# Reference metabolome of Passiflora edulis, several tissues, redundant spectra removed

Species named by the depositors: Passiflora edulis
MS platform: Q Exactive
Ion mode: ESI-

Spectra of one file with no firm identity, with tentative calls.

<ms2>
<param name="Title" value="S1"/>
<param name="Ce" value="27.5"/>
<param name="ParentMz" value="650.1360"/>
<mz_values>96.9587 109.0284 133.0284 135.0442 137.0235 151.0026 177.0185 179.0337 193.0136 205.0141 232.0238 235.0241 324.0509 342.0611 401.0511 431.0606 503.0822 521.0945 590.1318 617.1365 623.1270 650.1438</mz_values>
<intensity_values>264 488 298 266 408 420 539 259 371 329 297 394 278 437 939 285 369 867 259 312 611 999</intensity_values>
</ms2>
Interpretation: Losses from the precursor: HCN to 623.1270, C5H7NO3 to 521.0945. No confident formula. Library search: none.

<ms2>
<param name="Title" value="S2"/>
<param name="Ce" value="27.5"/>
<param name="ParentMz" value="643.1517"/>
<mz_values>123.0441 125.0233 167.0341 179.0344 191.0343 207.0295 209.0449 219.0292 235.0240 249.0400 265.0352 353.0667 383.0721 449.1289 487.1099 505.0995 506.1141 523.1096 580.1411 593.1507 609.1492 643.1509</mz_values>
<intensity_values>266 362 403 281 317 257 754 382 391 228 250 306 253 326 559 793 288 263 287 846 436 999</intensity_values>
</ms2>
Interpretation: Likely formula C27H32O18 ([M-H]-, ion C27H31O18-).

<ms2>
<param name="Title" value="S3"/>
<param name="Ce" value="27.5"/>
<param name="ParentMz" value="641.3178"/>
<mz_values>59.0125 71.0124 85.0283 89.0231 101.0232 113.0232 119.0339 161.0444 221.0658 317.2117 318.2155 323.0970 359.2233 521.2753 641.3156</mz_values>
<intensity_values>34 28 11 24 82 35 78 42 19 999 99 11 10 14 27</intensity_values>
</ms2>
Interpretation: Likely formula C32H50O13 ([M-H]-, ion C32H49O13-).
